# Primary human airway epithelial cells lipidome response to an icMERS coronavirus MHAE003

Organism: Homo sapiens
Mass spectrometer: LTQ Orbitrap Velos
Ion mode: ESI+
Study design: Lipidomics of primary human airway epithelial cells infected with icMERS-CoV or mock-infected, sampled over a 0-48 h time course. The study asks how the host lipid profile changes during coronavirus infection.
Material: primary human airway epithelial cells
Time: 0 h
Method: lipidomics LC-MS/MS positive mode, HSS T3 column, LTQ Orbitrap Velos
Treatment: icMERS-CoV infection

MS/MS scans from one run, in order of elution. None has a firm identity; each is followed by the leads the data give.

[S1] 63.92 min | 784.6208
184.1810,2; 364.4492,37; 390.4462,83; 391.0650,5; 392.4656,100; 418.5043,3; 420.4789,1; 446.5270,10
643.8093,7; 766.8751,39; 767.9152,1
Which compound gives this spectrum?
Ion formula C45H87NO7P+; adduct and structure open. This scan alone may not settle the call. Some main peaks are unassigned, so the spectrum may be mixed.

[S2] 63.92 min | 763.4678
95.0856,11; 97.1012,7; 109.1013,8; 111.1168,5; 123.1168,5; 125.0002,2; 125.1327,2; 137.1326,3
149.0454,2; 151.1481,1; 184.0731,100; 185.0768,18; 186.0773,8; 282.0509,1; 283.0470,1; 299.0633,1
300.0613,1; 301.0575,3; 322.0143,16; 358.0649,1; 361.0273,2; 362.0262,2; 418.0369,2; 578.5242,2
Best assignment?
Low-mass fragments fit 123.1168 C9H15+, 109.1013 C8H13+, 97.1012 C7H13+, 95.0856 C7H11+.

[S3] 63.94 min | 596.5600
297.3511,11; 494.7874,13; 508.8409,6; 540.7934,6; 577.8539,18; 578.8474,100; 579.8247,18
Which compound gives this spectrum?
Tentative composition C37H74NO4+.

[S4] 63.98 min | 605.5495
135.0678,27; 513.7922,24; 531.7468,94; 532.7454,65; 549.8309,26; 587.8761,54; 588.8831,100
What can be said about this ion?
Ion formula C39H73O4+; adduct and structure open. This scan alone may not settle the call.

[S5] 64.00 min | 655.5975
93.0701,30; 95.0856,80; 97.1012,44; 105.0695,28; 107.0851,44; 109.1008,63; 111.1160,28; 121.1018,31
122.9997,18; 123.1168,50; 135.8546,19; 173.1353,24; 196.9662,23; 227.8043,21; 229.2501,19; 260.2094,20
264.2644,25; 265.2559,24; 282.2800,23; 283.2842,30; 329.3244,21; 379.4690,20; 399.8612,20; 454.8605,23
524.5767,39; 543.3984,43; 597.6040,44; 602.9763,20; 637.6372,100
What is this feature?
Tentative composition C42H80NaO3+. Another ion of the same compound would help confirm this.

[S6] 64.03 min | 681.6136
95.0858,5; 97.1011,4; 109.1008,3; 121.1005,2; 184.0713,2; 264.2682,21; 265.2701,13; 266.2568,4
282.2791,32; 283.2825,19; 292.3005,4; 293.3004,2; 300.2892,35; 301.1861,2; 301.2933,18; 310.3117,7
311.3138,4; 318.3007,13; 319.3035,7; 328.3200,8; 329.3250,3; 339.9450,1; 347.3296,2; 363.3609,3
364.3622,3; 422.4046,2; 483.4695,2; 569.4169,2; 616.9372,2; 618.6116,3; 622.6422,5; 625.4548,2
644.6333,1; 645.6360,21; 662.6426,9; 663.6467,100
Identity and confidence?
Ion formula C41H81N2O5+; adduct and structure open. Another ion of the same compound would help confirm this.

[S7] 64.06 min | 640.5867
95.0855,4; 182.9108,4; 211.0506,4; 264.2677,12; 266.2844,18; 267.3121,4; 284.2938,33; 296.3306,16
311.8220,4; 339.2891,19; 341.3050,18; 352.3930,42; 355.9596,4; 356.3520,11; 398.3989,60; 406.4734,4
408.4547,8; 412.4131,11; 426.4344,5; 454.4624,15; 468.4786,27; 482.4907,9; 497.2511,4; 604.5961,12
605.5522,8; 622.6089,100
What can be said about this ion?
Ion formula C39H78NO5+; adduct and structure open. Likely class: Glycerolipids.
Annotated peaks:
  m/z 95.0855 C7H11+
  m/z 264.2677 C18H34N+
  m/z 266.2844 C18H36N+
  m/z 284.2938 C18H38NO+
  m/z 296.3306 C20H42N+
  m/z 339.2891 C21H39O3+
  m/z 341.3050 C21H41O3+
  m/z 352.3930 C24H50N+
  m/z 356.3520 C22H46NO2+
  m/z 398.3989 C25H52NO2+
  m/z 408.4547 C28H58N+
  m/z 412.4131 C26H54NO2+
  m/z 454.4624 C29H60NO2+
  m/z 468.4786 C30H62NO2+
  m/z 482.4907 C31H64NO2+
  m/z 605.5522 C39H73O4+

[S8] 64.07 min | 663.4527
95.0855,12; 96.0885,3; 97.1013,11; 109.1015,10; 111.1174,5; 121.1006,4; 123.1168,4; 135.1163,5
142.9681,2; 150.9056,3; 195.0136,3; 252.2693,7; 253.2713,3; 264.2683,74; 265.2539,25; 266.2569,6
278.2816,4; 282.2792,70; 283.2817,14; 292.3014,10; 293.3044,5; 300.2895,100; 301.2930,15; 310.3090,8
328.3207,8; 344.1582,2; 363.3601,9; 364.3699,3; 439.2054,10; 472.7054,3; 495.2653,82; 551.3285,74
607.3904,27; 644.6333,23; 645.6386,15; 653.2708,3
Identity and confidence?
Ion formula C42H64O4P+; adduct and structure open. This scan alone may not settle the call.

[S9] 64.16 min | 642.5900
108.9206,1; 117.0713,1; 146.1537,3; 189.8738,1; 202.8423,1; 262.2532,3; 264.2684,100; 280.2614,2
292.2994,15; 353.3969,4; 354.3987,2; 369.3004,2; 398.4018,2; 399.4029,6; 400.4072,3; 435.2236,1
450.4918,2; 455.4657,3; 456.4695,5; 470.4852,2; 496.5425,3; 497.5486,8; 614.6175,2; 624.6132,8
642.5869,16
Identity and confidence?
Tentative composition C39H78NO5+. What was isolated is the M+2 isotope of that ion.

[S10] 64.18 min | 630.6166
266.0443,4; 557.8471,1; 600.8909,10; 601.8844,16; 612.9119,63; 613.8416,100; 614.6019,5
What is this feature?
Ion formula C42H80NO2+; adduct and structure open. This scan alone may not settle the call. Some main peaks are unassigned, so the spectrum may be mixed.

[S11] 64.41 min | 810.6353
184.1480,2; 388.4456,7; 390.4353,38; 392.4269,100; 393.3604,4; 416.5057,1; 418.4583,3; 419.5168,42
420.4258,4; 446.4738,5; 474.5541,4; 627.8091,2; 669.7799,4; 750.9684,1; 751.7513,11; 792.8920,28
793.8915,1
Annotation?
Tentative composition C47H89NO7P+. Some main peaks are unassigned, so the spectrum may be mixed.

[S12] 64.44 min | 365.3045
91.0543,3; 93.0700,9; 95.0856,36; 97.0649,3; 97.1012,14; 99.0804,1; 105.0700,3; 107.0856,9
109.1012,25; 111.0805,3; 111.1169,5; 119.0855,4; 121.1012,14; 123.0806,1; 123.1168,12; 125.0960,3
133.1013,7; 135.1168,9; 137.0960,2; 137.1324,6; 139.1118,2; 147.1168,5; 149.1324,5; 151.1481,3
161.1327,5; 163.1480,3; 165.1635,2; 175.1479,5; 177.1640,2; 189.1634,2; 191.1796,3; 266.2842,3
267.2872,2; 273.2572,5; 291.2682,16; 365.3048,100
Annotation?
Tentatively the lipid MG 20:2 (C23H42O4, [M+H-H2O]+).
Annotated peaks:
  m/z 91.0543 C7H7+
  m/z 93.0700 C7H9+
  m/z 95.0856 C7H11+
  m/z 97.0649 C6H9O+
  m/z 97.1012 C7H13+
  m/z 105.0700 C8H9+
  m/z 107.0856 C8H11+
  m/z 109.1012 C8H13+
  m/z 111.0805 C7H11O+
  m/z 111.1169 C8H15+
  m/z 119.0855 C9H11+
  m/z 121.1012 C9H13+
  m/z 123.1168 C9H15+
  m/z 125.0960 C8H13O+
  m/z 133.1013 C10H13+
  m/z 135.1168 C10H15+
  m/z 137.0960 C9H13O+
  m/z 137.1324 C10H17+
  m/z 139.1118 C9H15O+
  m/z 147.1168 C11H15+
  m/z 149.1324 C11H17+
  m/z 151.1481 C11H19+
  m/z 161.1327 C12H17+
  m/z 163.1480 C12H19+
  m/z 165.1635 C12H21+
  m/z 175.1479 C13H19+
  m/z 177.1640 C13H21+
  m/z 189.1634 C14H21+
  m/z 191.1796 C14H23+
  m/z 273.2572 C20H33+
  m/z 291.2682 C20H35O+
  m/z 365.3048 C23H41O3+ precursor

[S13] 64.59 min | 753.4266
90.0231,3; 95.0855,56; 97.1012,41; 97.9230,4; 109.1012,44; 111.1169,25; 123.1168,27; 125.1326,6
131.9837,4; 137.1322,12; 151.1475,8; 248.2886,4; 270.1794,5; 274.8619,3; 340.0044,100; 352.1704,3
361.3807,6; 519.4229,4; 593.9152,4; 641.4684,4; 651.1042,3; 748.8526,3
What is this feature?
Low-mass fragments fit 137.1322 C10H17+, 125.1326 C9H17+, 123.1168 C9H15+, 111.1169 C8H15+, 109.1012 C8H13+, 97.1012 C7H13+, 95.0855 C7H11+.

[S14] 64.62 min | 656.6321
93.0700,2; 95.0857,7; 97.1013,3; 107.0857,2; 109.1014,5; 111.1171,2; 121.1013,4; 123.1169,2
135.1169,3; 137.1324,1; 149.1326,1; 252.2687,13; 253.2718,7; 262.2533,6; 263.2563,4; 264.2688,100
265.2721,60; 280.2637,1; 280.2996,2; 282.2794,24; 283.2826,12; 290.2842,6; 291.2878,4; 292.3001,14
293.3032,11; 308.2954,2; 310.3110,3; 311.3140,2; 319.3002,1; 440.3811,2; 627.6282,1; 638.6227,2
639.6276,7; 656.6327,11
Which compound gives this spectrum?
Tentative composition C44H82NO2+.
Annotated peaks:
  m/z 95.0857 C7H11+
  m/z 109.1014 C8H13+
  m/z 121.1013 C9H13+
  m/z 252.2687 C17H34N+
  m/z 262.2533 C18H32N+
  m/z 264.2688 C18H34N+
  m/z 282.2794 C18H36NO+
  m/z 290.2842 C20H36N+
  m/z 292.3001 C20H38N+
  m/z 656.6327 C44H82NO2+ precursor

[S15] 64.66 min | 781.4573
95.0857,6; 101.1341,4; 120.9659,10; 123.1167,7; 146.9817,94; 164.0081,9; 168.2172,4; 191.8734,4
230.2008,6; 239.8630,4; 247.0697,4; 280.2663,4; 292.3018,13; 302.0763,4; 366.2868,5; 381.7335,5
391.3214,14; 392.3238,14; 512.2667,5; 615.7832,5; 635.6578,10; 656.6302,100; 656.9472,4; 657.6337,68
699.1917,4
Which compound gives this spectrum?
Low-mass fragments fit 123.1167 C9H15+, 95.0857 C7H11+.

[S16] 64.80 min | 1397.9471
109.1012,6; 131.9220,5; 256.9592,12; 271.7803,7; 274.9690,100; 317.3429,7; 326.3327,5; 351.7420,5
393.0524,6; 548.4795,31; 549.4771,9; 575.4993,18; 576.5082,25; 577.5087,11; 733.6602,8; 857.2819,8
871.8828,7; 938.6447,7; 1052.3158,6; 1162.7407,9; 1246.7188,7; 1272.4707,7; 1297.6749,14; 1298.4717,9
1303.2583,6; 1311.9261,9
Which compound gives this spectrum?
Tentative composition C75H138NaO17P2+. What was isolated is the M+2 isotope of that ion.
